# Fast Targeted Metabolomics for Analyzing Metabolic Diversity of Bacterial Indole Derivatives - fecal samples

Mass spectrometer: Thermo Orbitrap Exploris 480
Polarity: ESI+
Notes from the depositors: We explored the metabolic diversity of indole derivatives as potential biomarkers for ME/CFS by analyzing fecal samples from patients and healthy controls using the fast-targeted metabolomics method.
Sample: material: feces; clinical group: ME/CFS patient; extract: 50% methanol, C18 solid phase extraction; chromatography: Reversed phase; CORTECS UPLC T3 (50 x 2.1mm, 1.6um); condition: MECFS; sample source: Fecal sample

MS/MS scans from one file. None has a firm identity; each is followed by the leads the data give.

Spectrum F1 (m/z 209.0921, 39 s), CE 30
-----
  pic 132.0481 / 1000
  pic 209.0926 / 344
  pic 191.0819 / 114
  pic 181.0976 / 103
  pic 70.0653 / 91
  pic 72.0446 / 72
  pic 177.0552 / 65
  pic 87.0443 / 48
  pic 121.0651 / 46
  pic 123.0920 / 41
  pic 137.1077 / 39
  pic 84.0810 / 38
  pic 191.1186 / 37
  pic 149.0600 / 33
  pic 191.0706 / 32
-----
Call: Main product ions: 191.0819 C10H11N2O2+, 181.0976 C9H13N2O2+, 121.0651 C8H9O+, 87.0443 C4H7O2+, 72.0446 C3H6NO+, 70.0653 C4H8N+. Ion formula probably C10H13N2O3+.

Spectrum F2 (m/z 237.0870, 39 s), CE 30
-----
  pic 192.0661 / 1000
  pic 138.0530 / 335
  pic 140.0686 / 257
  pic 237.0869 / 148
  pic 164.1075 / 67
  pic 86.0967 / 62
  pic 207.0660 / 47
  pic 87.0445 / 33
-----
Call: Ion formula probably C11H13N2O4+. A better scan would help confirm this.

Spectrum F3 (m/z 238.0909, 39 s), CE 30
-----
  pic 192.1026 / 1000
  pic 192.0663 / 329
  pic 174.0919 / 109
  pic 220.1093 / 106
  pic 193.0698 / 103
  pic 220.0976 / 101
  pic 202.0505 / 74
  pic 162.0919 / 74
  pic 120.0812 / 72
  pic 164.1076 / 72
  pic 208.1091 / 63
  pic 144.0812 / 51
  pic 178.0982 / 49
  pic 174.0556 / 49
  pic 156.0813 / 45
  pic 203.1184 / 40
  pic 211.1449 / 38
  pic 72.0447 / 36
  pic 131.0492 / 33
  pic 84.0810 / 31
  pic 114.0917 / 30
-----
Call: Ion formula probably C11H13N2O4+. The selected precursor is its M+1 isotope peak.

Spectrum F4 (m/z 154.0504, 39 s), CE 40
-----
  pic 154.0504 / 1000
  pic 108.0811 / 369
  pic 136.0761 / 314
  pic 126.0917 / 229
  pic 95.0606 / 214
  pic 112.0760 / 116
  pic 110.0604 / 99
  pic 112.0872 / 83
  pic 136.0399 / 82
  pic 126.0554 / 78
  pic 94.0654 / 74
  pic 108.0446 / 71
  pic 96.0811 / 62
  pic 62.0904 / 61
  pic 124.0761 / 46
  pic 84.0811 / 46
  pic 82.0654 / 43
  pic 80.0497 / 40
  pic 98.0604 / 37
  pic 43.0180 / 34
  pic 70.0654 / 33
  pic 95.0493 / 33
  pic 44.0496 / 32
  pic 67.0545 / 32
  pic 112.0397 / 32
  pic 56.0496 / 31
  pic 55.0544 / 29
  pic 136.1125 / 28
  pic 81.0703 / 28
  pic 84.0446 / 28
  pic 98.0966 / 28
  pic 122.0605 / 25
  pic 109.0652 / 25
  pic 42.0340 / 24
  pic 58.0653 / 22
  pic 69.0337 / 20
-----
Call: Likely formula C7H7NO3 ([M+H]+, ion C7H8NO3+).

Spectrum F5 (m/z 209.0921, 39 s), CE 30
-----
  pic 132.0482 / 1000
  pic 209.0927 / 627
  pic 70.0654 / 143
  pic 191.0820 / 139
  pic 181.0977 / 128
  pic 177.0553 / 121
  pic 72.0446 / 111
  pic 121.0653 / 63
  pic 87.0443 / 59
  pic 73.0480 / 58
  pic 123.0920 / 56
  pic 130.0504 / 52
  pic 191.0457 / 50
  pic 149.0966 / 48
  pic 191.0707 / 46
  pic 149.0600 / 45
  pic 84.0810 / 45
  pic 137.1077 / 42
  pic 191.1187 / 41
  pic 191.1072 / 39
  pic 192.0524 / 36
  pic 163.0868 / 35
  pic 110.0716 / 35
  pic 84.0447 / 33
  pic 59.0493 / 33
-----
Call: Ion formula probably C10H13N2O3+.

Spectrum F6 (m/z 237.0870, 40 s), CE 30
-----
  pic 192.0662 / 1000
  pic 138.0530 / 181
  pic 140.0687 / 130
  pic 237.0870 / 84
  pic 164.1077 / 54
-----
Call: Ion formula probably C11H13N2O4+. A better scan would help confirm this.

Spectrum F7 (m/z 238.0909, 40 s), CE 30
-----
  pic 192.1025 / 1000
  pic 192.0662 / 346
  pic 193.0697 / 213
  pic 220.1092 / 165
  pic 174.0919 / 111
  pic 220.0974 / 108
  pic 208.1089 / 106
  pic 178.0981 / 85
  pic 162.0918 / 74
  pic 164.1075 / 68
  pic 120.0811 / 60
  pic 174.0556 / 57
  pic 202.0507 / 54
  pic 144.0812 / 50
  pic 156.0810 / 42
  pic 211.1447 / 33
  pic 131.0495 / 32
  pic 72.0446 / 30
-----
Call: Ion formula probably C11H13N2O4+. The selected precursor is its M+1 isotope peak.

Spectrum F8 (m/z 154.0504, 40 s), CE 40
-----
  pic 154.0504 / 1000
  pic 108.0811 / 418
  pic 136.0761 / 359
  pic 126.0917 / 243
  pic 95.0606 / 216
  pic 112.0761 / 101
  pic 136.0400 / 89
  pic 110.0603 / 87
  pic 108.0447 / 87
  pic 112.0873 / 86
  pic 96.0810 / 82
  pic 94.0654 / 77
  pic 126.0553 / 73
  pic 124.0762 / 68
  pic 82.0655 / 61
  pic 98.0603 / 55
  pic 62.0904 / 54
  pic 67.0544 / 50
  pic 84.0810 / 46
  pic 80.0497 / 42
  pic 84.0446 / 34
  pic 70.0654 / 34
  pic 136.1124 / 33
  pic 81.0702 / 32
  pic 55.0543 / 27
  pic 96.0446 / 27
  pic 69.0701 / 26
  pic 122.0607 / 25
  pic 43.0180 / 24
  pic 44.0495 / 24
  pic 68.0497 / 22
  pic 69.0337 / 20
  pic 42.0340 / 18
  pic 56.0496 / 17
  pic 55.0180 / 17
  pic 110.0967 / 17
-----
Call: Fragment formulas: 136.0400 C7H6NO2+, 110.0603 C6H8NO+, 108.0447 C6H6NO+. Likely formula C7H7NO3 ([M+H]+, ion C7H8NO3+).
